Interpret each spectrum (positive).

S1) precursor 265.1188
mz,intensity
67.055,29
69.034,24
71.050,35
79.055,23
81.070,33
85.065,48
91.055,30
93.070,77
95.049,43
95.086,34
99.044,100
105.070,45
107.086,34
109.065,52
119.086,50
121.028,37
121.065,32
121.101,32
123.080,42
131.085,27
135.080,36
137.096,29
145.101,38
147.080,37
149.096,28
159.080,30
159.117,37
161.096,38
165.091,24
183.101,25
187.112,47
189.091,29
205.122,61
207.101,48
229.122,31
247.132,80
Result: [M+H]+ of C13H16N2O4, probably Phenylacetylglutamine, NC(=O)CCC(NC(=O)Cc1ccccc1)C(=O)O. A better scan would help confirm this. (p = 0.75). Retention time: 3.1 min.
Peaks: 207.101: C12H15O3+ loss of CH2N2O; 189.091: C12H13O2+ loss of CH4N2O2; 183.101: C10H15O3+ loss of C3H2N2O; 165.091: C10H13O2+; 161.096: C11H13O+; 159.117: C12H15+; 159.080: C11H11O+; 149.096: C10H13O+; 147.080: C10H11O+; 145.101: C11H13+; 137.096: C9H13O+; 135.080: C9H11O+; 131.085: C10H11+; 123.080: C8H11O+; 121.101: C9H13+; 121.065: C8H9O+ from *C(=O)Cc1ccccc1; 121.028: C7H5O2+; 119.086: C9H11+; 109.065: C7H9O+; 107.086: C8H11+; 105.070: C8H9+; 99.044: C5H7O2+; 95.086: C7H11+; 95.049: C6H7O+; 93.070: C7H9+ from *Cc1ccccc1; 91.055: C7H7+ benzyl/tropylium; 85.065: C5H9O+; 81.070: C6H9+; 79.055: C6H7+ from *c1ccccc1; 71.050: C4H7O+; 69.034: C4H5O+; 67.055: C5H7+
Ranked candidates for C13H16N2O4 [M+H]+: Phenylacetylglutamine, NC(=O)CCC(NC(=O)Cc1ccccc1)C(=O)O (0.75); (2-phenylacetyl) (2S)-2,5-diamino-5-oxopentanoate, NC(=O)CCC(N)C(=O)OC(=O)Cc1ccccc1 (0.03); other (0.22)

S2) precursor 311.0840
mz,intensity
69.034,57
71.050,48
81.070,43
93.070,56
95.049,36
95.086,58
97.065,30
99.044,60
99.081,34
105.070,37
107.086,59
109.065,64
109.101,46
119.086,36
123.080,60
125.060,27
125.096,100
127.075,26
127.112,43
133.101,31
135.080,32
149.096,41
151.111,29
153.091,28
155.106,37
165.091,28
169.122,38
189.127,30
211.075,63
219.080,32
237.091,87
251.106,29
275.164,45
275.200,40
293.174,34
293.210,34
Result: By mass alone: 119.086 C9H11+, 109.101 C8H13+, 107.086 C8H11+, 105.070 C8H9+, 95.086 C7H11+, 93.070 C7H9+, 81.070 C6H9+, 71.050 C4H7O+, 69.034 C4H5O+. Formula candidates: C18H16O3P+ 0.40; C19H16ClO2+ 0.39. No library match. Retention time: 3.1 min.

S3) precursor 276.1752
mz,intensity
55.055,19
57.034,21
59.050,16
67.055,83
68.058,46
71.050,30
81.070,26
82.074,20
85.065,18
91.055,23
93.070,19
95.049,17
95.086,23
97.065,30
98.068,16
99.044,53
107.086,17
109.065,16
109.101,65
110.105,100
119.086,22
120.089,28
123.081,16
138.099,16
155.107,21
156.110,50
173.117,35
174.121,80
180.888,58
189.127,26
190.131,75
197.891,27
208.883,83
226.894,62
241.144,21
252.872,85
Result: By mass alone: 119.086 C9H11+, 109.101 C8H13+, 95.086 C7H11+, 93.070 C7H9+, 91.055 C7H7+, 81.070 C6H9+, 67.055 C5H7+, 59.050 C3H7O+, 57.034 C3H5O+, 55.055 C4H7+. No confident formula. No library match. Retention time: 3.1 min.

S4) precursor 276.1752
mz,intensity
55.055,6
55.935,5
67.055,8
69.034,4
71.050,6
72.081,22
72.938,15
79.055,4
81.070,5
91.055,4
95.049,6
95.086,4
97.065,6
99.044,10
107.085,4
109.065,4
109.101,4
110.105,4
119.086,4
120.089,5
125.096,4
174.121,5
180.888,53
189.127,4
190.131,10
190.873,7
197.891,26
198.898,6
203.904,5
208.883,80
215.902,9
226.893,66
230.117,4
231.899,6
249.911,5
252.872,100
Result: By mass alone: 81.070 C6H9+, 72.081 C4H10N+, 71.050 C4H7O+, 67.055 C5H7+, 55.055 C4H7+. No confident formula. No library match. Retention time: 3.1 min.

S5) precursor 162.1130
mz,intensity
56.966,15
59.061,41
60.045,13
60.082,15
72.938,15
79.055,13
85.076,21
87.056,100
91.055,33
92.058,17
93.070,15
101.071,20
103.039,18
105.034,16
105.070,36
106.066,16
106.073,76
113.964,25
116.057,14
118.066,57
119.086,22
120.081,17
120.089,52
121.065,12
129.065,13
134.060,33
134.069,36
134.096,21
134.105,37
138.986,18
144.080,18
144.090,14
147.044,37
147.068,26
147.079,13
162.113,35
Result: Tentative composition C7H16NO3+. Retention time: 3.1 min.

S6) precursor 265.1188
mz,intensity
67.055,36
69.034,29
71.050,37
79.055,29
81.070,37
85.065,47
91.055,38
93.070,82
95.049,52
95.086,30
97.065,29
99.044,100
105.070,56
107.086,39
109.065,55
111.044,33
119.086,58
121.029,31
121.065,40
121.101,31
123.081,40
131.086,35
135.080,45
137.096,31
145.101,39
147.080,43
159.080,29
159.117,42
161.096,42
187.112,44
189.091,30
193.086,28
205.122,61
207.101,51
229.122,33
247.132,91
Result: [M+H]+ of C13H16N2O4, probably Phenylacetylglutamine, NC(=O)CCC(NC(=O)Cc1ccccc1)C(=O)O. A better scan would help confirm this. (p = 0.75). Retention time: 3.1 min.
Peaks: 207.101: C12H15O3+ loss of CH2N2O; 193.086: C11H13O3+ loss of C2H4N2O; 189.091: C12H13O2+ loss of CH4N2O2; 161.096: C11H13O+; 159.117: C12H15+; 159.080: C11H11O+; 147.080: C10H11O+; 145.101: C11H13+; 137.096: C9H13O+; 135.080: C9H11O+; 131.086: C10H11+; 123.081: C8H11O+; 121.101: C9H13+; 121.065: C8H9O+ from *C(=O)Cc1ccccc1; 121.029: C7H5O2+; 119.086: C9H11+; 111.044: C6H7O2+; 109.065: C7H9O+; 107.086: C8H11+; 105.070: C8H9+; 99.044: C5H7O2+; 97.065: C6H9O+; 95.086: C7H11+; 95.049: C6H7O+; 93.070: C7H9+ from *Cc1ccccc1; 91.055: C7H7+ benzyl/tropylium; 85.065: C5H9O+; 81.070: C6H9+; 79.055: C6H7+ from *c1ccccc1; 71.050: C4H7O+; 69.034: C4H5O+; 67.055: C5H7+
Ranked candidates for C13H16N2O4 [M+H]+: Phenylacetylglutamine, NC(=O)CCC(NC(=O)Cc1ccccc1)C(=O)O (0.75); other (0.25)

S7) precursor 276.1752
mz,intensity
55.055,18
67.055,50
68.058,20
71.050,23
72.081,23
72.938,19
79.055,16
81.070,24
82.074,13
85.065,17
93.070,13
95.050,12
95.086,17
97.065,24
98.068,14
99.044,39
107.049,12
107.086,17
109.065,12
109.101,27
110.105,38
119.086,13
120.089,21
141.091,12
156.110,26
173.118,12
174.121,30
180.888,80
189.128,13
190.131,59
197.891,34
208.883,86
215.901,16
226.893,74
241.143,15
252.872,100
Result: By mass alone: 119.086 C9H11+, 109.101 C8H13+, 95.086 C7H11+, 93.070 C7H9+, 81.070 C6H9+, 79.055 C6H7+, 72.081 C4H10N+, 71.050 C4H7O+, 67.055 C5H7+, 55.055 C4H7+. No confident formula. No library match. Retention time: 3.1 min.

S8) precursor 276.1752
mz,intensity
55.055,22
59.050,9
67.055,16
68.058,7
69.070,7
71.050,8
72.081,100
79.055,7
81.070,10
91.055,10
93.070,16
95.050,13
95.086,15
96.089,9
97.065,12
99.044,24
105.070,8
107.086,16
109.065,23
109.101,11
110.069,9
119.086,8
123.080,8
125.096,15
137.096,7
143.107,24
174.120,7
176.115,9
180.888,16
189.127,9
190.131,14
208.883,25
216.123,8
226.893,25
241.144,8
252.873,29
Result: Tentative composition C20H22N+. This spectrum alone may not be enough to confirm it. Retention time: 3.1 min.

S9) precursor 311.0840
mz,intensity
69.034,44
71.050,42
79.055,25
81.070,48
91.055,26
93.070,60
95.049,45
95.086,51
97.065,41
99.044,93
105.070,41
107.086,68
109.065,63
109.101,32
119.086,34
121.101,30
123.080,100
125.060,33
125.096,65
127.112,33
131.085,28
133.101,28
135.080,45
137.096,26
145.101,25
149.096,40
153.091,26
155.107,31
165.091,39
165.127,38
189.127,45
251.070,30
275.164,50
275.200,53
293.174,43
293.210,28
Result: By mass alone: 145.101 C11H13+, 131.085 C10H11+, 119.086 C9H11+, 109.101 C8H13+, 107.086 C8H11+, 105.070 C8H9+, 95.086 C7H11+, 93.070 C7H9+, 91.055 C7H7+, 81.070 C6H9+, 79.055 C6H7+, 71.050 C4H7O+, 69.034 C4H5O+. Formula candidates: C19H16ClO2+ 0.36; C18H16O3P+ 0.29. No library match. Retention time: 3.1 min.

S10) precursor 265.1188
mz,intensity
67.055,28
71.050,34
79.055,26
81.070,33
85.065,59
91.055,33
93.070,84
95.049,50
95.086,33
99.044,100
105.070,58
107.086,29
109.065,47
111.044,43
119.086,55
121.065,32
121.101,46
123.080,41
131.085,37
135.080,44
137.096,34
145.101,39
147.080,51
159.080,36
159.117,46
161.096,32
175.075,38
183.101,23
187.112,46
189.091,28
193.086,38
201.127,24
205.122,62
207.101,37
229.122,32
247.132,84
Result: [M+H]+ of C13H16N2O4, probably Phenylacetylglutamine, NC(=O)CCC(NC(=O)Cc1ccccc1)C(=O)O. Class: Carboxylic acids and derivatives. A better scan would help confirm this. (p = 0.75). Retention time: 3.1 min.
Peaks: 207.101: C12H15O3+ loss of CH2N2O; 193.086: C11H13O3+ loss of C2H4N2O; 189.091: C12H13O2+ loss of CH4N2O2; 183.101: C10H15O3+ loss of C3H2N2O; 175.075: C11H11O2+ loss of C2H6N2O2; 161.096: C11H13O+; 159.117: C12H15+; 159.080: C11H11O+; 147.080: C10H11O+; 145.101: C11H13+; 137.096: C9H13O+; 135.080: C9H11O+; 131.085: C10H11+; 123.080: C8H11O+; 121.101: C9H13+; 121.065: C8H9O+ from *C(=O)Cc1ccccc1; 119.086: C9H11+; 111.044: C6H7O2+; 109.065: C7H9O+; 107.086: C8H11+; 105.070: C8H9+; 99.044: C5H7O2+; 95.086: C7H11+; 95.049: C6H7O+; 93.070: C7H9+ from *Cc1ccccc1; 91.055: C7H7+ benzyl/tropylium; 85.065: C5H9O+; 81.070: C6H9+; 79.055: C6H7+ from *c1ccccc1; 71.050: C4H7O+; 67.055: C5H7+
Ranked candidates for C13H16N2O4 [M+H]+: Phenylacetylglutamine, NC(=O)CCC(NC(=O)Cc1ccccc1)C(=O)O (0.75); other (0.25)

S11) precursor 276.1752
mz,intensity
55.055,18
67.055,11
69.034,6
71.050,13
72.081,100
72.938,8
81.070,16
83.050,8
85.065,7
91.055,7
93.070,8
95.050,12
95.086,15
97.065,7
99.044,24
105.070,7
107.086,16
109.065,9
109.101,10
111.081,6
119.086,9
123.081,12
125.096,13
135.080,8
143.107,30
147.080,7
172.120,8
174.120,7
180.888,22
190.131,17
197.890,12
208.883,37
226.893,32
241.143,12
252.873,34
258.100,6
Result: By mass alone: 119.086 C9H11+, 109.101 C8H13+, 105.070 C8H9+, 97.065 C6H9O+, 95.086 C7H11+, 93.070 C7H9+, 91.055 C7H7+, 83.050 C5H7O+, 81.070 C6H9+, 72.081 C4H10N+, 71.050 C4H7O+, 69.034 C4H5O+, 67.055 C5H7+, 55.055 C4H7+. No confident formula. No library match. Retention time: 3.1 min.

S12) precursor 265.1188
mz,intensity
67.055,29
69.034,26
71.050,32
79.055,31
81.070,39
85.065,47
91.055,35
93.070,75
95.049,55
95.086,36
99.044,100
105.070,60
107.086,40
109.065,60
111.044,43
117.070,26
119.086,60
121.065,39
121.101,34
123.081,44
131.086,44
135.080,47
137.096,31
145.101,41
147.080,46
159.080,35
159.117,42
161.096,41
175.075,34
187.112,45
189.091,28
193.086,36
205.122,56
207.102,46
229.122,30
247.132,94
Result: [M+H]+ of C13H16N2O4, probably Phenylacetylglutamine, NC(=O)CCC(NC(=O)Cc1ccccc1)C(=O)O. A better scan would help confirm this. (p = 0.75). Retention time: 3.1 min.
Peaks: 207.102: C12H15O3+ loss of CH2N2O; 193.086: C11H13O3+ loss of C2H4N2O; 189.091: C12H13O2+ loss of CH4N2O2; 175.075: C11H11O2+ loss of C2H6N2O2; 161.096: C11H13O+; 159.117: C12H15+; 159.080: C11H11O+; 147.080: C10H11O+; 145.101: C11H13+; 137.096: C9H13O+; 135.080: C9H11O+; 131.086: C10H11+; 123.081: C8H11O+; 121.101: C9H13+; 121.065: C8H9O+ from *C(=O)Cc1ccccc1; 119.086: C9H11+; 117.070: C9H9+; 111.044: C6H7O2+; 109.065: C7H9O+; 107.086: C8H11+; 105.070: C8H9+; 99.044: C5H7O2+; 95.086: C7H11+; 95.049: C6H7O+; 93.070: C7H9+ from *Cc1ccccc1; 91.055: C7H7+ benzyl/tropylium; 85.065: C5H9O+; 81.070: C6H9+; 79.055: C6H7+ from *c1ccccc1; 71.050: C4H7O+; 69.034: C4H5O+; 67.055: C5H7+
Ranked candidates for C13H16N2O4 [M+H]+: Phenylacetylglutamine, NC(=O)CCC(NC(=O)Cc1ccccc1)C(=O)O (0.75); other (0.25)

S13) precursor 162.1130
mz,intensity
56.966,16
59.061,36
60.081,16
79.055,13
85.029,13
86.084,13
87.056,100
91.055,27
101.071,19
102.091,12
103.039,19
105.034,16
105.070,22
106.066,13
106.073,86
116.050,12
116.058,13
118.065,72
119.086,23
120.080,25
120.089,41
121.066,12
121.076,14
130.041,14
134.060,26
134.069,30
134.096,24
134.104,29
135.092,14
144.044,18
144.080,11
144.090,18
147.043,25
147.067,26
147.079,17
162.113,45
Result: Tentative composition C7H16NO3+. Retention time: 3.1 min.

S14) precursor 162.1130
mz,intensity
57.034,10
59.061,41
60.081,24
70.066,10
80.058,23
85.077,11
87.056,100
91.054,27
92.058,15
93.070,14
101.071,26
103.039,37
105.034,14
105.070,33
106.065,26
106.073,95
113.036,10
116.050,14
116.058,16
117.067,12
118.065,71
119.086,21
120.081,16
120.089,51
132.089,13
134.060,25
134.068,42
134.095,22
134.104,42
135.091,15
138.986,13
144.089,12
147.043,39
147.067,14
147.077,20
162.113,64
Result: Tentative composition C7H16NO3+. Retention time: 3.1 min.

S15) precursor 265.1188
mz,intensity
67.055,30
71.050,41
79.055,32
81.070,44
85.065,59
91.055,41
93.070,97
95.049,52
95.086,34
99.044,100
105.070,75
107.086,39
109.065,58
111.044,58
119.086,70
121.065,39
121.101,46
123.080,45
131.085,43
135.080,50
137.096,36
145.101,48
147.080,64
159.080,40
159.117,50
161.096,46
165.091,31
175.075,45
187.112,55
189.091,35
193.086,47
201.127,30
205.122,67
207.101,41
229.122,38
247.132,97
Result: [M+H]+ of C13H16N2O4, probably Phenylacetylglutamine, NC(=O)CCC(NC(=O)Cc1ccccc1)C(=O)O. A better scan would help confirm this. (p = 0.75). Retention time: 3.1 min.
Peaks: 207.101: C12H15O3+ loss of CH2N2O; 193.086: C11H13O3+ loss of C2H4N2O; 189.091: C12H13O2+ loss of CH4N2O2; 175.075: C11H11O2+ loss of C2H6N2O2; 165.091: C10H13O2+; 161.096: C11H13O+; 159.117: C12H15+; 159.080: C11H11O+; 147.080: C10H11O+; 145.101: C11H13+; 137.096: C9H13O+; 135.080: C9H11O+; 131.085: C10H11+; 123.080: C8H11O+; 121.101: C9H13+; 121.065: C8H9O+ from *C(=O)Cc1ccccc1; 119.086: C9H11+; 111.044: C6H7O2+; 109.065: C7H9O+; 107.086: C8H11+; 105.070: C8H9+; 99.044: C5H7O2+; 95.086: C7H11+; 95.049: C6H7O+; 93.070: C7H9+ from *Cc1ccccc1; 91.055: C7H7+ benzyl/tropylium; 85.065: C5H9O+; 81.070: C6H9+; 79.055: C6H7+ from *c1ccccc1; 71.050: C4H7O+; 67.055: C5H7+
Ranked candidates for C13H16N2O4 [M+H]+: Phenylacetylglutamine, NC(=O)CCC(NC(=O)Cc1ccccc1)C(=O)O (0.75); other (0.25)

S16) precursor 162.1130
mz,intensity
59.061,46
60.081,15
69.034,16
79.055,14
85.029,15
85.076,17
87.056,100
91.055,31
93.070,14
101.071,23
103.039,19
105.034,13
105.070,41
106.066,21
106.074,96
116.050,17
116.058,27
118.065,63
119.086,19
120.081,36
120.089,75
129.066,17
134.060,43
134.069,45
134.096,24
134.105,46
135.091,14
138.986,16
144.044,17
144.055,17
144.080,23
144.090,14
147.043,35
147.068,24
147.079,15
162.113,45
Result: Tentative composition C7H16NO3+. Retention time: 3.1 min.

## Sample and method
Source given for the study: chemicals
MS platform: Q Exactive Plus
Sample: material: hydroxybupropion; dose: 0.000005 uM; time: 45 min; setting: Metal surface
Data set: Swabbing Project Massive Documents data
Tags: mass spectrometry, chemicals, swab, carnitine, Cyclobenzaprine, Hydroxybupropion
